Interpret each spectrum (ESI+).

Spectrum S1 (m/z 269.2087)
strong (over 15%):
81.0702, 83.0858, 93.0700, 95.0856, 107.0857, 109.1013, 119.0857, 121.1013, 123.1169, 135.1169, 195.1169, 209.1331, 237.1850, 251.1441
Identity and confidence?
C14H30NaO3+; most likely C14H30O3 as [M+Na]+. No structure assigned. This ion alone may not settle the call. (p = 0.81). RT = 629 s.
Assigned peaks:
- 81.0702 C6H9+
- 83.0858 C6H11+
- 93.0700 C7H9+
- 95.0856 C7H11+
- 107.0857 C8H11+
- 109.1013 C8H13+
- 121.1013 C9H13+
- 123.1169 C9H15+
- 135.1169 C10H15+

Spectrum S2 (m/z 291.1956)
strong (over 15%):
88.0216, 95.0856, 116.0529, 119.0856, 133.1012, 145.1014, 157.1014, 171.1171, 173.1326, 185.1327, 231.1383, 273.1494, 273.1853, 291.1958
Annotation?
Composition C18H27O3+; not identified further. (p = 0.99). RT = 561 s.
Assigned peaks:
- 95.0856 C7H11+
- 119.0856 C9H11+
- 133.1012 C10H13+
- 145.1014 C11H13+
- 157.1014 C12H13+
- 171.1171 C13H15+
- 173.1326 C13H17+
- 185.1327 C14H17+
- 231.1383 C15H19O2+ (C3H8O lost)
- 273.1853 C18H25O2+ (H2O lost)
- 291.1958 C18H27O3+ (precursor)

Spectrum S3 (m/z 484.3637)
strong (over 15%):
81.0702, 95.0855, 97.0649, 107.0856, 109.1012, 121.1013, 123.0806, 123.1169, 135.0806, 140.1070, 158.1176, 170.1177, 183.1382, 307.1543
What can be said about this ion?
C27H50NO6+; most likely C27H49NO6 as [M+H]+. No structure assigned. (p = 0.83). RT = 604 s.
Assigned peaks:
- 81.0702 C6H9+
- 95.0855 C7H11+
- 97.0649 C6H9O+
- 107.0856 C8H11+
- 109.1012 C8H13+
- 121.1013 C9H13+
- 123.0806 C8H11O+
- 123.1169 C9H15+
- 135.0806 C9H11O+
- 140.1070 C8H14NO+
- 158.1176 C8H16NO2+
- 170.1177 C9H16NO2+
- 183.1382 C11H19O2+

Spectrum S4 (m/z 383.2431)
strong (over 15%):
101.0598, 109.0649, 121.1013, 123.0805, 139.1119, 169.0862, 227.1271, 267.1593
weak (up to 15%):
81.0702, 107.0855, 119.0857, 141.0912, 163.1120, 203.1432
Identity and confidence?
C21H35O6+; most likely C21H34O6 as [M+H]+. No structure assigned. (p = 0.85). RT = 547 s.
Assigned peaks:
- 81.0702 C6H9+
- 101.0598 C5H9O2+
- 107.0855 C8H11+
- 109.0649 C7H9O+
- 119.0857 C9H11+
- 121.1013 C9H13+
- 123.0805 C8H11O+
- 139.1119 C9H15O+
- 141.0912 C8H13O2+
- 163.1120 C11H15O+
- 169.0862 C9H13O3+
- 203.1432 C14H19O+
- 227.1271 C12H19O4+
- 267.1593 C15H23O4+

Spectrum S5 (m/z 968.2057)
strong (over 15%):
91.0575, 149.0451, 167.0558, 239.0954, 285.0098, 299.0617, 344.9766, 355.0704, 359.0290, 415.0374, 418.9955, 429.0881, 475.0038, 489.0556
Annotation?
Likely siloxane background ion. (p = 0.95). RT = 773 s

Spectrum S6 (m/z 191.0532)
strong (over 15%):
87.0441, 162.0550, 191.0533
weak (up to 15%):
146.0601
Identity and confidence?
C10H8NO3+; most likely C10H7NO3 as [M+H]+. No structure assigned. What was isolated is the M+1 isotope of that ion. (p = 0.82). RT = 182 s

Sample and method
Source given for the study: environmental samples
Instrument: Q Exactive
Preparation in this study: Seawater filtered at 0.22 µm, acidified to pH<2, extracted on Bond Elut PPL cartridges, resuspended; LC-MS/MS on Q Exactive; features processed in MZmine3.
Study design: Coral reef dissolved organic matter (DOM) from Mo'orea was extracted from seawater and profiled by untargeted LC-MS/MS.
Setting: coral reef, Mo'orea
Method: Q Exactive LC-MS/MS, PPL extract
Material: seawater DOM (PPL extract)
Data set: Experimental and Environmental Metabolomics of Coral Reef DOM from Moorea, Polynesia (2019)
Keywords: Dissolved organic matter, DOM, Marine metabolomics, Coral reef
